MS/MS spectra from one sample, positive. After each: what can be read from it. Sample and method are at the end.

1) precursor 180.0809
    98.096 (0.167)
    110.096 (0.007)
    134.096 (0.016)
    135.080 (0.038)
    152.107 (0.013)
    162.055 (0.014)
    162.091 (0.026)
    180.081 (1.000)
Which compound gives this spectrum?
Unassigned. Elutes at 3.9 min.

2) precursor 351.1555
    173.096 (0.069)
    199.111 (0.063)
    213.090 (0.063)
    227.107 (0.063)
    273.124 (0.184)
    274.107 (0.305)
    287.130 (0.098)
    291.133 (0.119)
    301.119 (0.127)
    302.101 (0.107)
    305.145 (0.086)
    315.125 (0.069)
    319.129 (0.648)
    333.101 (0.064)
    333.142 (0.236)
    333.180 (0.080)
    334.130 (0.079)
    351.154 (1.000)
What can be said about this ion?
Tentative composition C17H23N2O6+. A better scan would help confirm this. (p = 0.74). Elutes at 4.0 min.
Annotated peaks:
173.096: C12H13O+
199.111: C14H15O+
227.107: C15H15O2+
273.124: C15H17N2O3+ (C2H6O3 lost)
274.107: C15H16NO4+ (C2H7NO2 lost)
291.133: C15H19N2O4+ (C2H4O2 lost)
319.129: C16H19N2O5+ (CH4O lost)
351.154: C17H23N2O6+ precursor

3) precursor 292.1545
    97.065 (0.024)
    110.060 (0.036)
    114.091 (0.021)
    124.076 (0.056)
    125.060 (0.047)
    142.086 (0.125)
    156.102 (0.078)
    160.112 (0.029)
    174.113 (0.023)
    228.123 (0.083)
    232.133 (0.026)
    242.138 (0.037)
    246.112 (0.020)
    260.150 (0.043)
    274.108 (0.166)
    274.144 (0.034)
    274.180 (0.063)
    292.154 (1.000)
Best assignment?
Tentative composition C16H22NO4+. (p = 0.52). Elutes at 4.0 min.
Annotated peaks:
97.065: C6H9O+
110.060: C6H8NO+
114.091: C6H12NO+
124.076: C7H10NO+
125.060: C7H9O2+
142.086: C7H12NO2+
156.102: C8H14NO2+
160.112: C11H14N+
174.113: C8H16NO3+
228.123: C11H18NO4+ (C5H4 lost)
232.133: C14H18NO2+ (C2H4O2 lost)
242.138: C12H20NO4+ (C4H2 lost)
246.112: C14H16NO3+ (C2H6O lost)
274.144: C16H20NO3+ (H2O lost)
292.154: C16H22NO4+ precursor

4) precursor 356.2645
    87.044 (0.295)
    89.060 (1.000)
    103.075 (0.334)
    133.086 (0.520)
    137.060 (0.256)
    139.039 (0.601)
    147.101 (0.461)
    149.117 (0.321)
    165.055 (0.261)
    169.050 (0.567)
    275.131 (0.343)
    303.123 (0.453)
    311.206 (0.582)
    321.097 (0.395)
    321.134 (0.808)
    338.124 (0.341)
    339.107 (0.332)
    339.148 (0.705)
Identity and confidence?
C16H38NO7+; most likely C16H34O7 as [M+NH4]+. No structure assigned. Elutes at 4.0 min.

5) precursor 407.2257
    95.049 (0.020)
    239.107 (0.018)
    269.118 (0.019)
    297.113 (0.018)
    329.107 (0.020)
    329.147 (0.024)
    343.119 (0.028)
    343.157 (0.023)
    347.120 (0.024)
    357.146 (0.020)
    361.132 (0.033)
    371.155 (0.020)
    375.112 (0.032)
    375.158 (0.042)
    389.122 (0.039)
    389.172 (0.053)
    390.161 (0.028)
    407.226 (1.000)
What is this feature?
Tentative composition C17H36NaO9+. This ion alone may not settle the call. Elutes at 4.1 min.

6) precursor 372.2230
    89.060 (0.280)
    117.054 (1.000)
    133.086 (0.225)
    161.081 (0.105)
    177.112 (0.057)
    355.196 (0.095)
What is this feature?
Likely COC(=O)COCCOCCOCCOCCOCCOCCO (C15H30O9, [M+NH4]+). Likely class: Carboxylic acids and derivatives. (p = 0.73). Elutes at 4.1 min.
Possible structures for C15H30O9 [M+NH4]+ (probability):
COC(=O)COCCOCCOCCOCCOCCOCCO (73%)
O=C(O)CCOCCOCCOCCOCCOCCOCCO (5%)
none of these (22%)
Annotated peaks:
89.060: C4H9O2+ from *CCOCCO
117.054: C5H9O3+
133.086: C6H13O3+ from *CCOCCOCCO
161.081: C7H13O4+
177.112: C8H17O4+ from *CCOCCOCCOCCO
355.196: C15H31O9+ (NH3 lost)

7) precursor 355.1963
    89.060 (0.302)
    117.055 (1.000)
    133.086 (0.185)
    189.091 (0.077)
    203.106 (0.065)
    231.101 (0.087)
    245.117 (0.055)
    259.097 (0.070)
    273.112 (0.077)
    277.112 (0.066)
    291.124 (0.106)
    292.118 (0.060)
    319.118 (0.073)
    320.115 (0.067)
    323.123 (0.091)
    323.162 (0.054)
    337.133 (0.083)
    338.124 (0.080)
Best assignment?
Tentatively COC(=O)COCCOCCOCCOCCOCCOCCO or a related isomer (C15H30O9, [M+H]+). Likely class: Carboxylic acids and derivatives. (p = 0.51). Elutes at 4.1 min.
Possible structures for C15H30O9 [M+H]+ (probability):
COC(=O)COCCOCCOCCOCCOCCOCCO (27%)
none of these (73%)
Annotated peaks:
89.060: C4H9O2+
117.055: C5H9O3+
133.086: C6H13O3+
189.091: C12H13O2+

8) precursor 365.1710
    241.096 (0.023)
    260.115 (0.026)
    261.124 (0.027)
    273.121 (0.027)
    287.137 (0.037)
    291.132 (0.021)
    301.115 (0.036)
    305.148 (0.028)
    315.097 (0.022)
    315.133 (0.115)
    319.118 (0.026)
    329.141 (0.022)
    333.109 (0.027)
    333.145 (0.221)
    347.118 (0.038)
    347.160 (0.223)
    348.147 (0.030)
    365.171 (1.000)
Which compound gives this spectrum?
C18H25N2O6+; most likely C18H24N2O6 as [M+H]+. No structure assigned. (p = 0.84). Elutes at 4.1 min.
Annotated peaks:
260.115: C14H16N2O3+•
273.121: C12H19NO6+•
287.137: C13H21NO6+•
315.133: C17H19N2O4+ (CH6O2 lost)
319.118: C17H19O6+ (CH6N2 lost)
333.145: C17H21N2O5+ (CH4O lost)
347.160: C18H23N2O5+ (H2O lost)
365.171: C18H25N2O6+ precursor

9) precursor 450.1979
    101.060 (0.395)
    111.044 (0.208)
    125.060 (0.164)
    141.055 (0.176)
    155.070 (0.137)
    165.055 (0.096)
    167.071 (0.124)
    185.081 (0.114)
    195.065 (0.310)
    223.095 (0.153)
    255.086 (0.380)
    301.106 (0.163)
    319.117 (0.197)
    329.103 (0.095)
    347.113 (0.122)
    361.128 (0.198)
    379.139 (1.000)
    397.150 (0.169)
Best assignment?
Ranked ion formulas (unconfirmed): C19H32NO11+ (92% of fragment height). Top candidate: [M+NH4]+ of C19H28O11. Assuming C19H32NO11+: main product ions: 397.150 C19H25O9+, 379.139 C19H23O8+, 361.128 C19H21O7+, 347.113 C18H19O7+, 319.117 C17H19O6+, 301.106 C17H17O5+, 255.086 C12H15O6+, 195.065 C10H11O4+, 185.081 C9H13O4+, 167.071 C9H11O3+, 165.055 C9H9O3+, 155.070 C8H11O3+, 141.055 C7H9O3+, 125.060 C7H9O2+, 111.044 C6H7O2+, 101.060 C5H9O2+. Elutes at 4.2 min.

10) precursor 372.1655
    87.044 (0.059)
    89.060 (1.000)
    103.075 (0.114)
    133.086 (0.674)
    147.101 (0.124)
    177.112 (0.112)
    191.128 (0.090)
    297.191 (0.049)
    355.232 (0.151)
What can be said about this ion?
C17H26NO8+; most likely C17H22O8 as [M+NH4]+. No structure assigned. (p = 0.89). Elutes at 4.2 min.
Annotated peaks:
87.044: C4H7O2+
89.060: C4H9O2+
103.075: C5H11O2+
133.086: C6H13O3+
147.101: C7H15O3+
177.112: C8H17O4+
191.128: C9H19O4+

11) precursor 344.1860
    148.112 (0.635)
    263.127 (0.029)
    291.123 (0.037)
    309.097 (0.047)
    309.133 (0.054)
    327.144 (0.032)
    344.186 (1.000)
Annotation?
Tentative composition C20H26NO4+. (p = 0.85). Elutes at 4.3 min.
Annotated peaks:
148.112: C10H14N+
263.127: C15H19O4+ (C5H7N lost)
344.186: C20H26NO4+ precursor

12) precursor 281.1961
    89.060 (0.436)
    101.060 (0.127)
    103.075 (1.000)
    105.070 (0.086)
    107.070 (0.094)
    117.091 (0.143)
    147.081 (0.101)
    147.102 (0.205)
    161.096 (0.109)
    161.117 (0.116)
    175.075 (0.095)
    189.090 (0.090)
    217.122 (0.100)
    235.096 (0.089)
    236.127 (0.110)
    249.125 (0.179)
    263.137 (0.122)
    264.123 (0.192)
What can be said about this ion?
By mass alone: 161.117 C8H17O3+, 147.102 C7H15O3+, 117.091 C6H13O2+, 107.070 C4H11O3+, 103.075 C5H11O2+, 89.060 C4H9O2+. Ranked ion formulas (unconfirmed): C13H29O6+ (52% of fragment height). Elutes at 4.3 min.

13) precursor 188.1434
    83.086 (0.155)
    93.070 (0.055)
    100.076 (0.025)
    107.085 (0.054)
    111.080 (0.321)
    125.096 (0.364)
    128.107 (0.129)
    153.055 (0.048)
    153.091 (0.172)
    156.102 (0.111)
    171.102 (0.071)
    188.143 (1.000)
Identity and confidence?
By mass alone: 107.085 C8H11+, 93.070 C7H9+, 83.086 C6H11+. Elutes at 4.3 min.

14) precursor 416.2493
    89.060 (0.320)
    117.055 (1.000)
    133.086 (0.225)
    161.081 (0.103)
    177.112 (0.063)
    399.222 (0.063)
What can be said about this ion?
Tentatively COC(=O)COCCOCCOCCOCCOCCOCCOCCO or a related isomer (C17H34O10, [M+NH4]+). Likely class: Carboxylic acids and derivatives. (p = 0.52). Elutes at 4.4 min.
Possible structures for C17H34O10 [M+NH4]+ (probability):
COC(=O)COCCOCCOCCOCCOCCOCCOCCO (38%)
none of these (62%)
Annotated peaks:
89.060: C4H9O2+
117.055: C5H9O3+
133.086: C6H13O3+
161.081: C7H13O4+
177.112: C8H17O4+
399.222: C17H35O10+ (NH3 lost)

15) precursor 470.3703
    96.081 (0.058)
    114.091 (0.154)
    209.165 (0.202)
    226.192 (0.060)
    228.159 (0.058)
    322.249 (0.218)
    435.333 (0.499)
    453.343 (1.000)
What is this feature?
Tentatively O=C1CCCCCNC(=O)CCCCCNC(=O)CCCCCNC(=O)CCCCCN1 (C24H44N4O4, [M+NH4]+). Likely class: Lactams. (p = 0.63). Elutes at 4.4 min.
Possible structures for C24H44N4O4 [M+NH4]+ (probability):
O=C1CCCCCNC(=O)CCCCCNC(=O)CCCCCNC(=O)CCCCCN1 (63%)
none of these (37%)
Annotated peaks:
96.081: C6H10N+
114.091: C6H12NO+
209.165: C12H21N2O+
226.192: C12H24N3O+
228.159: C12H22NO3+
322.249: C18H32N3O2+
435.333: C24H43N4O3+ (H2O + NH3 lost)
453.343: C24H45N4O4+ (NH3 lost)

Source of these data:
Source given for the study: environmental samples
Instrument: Q Exactive
Study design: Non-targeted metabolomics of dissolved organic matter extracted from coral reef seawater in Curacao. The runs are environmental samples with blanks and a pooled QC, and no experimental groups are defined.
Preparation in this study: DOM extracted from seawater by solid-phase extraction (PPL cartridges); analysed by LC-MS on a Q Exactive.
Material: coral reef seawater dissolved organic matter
Method: Q Exactive LC-MS
Setting: coral reef
Extract: solid-phase extraction (PPL)
Dataset: DOM - Curacao Coral Reef
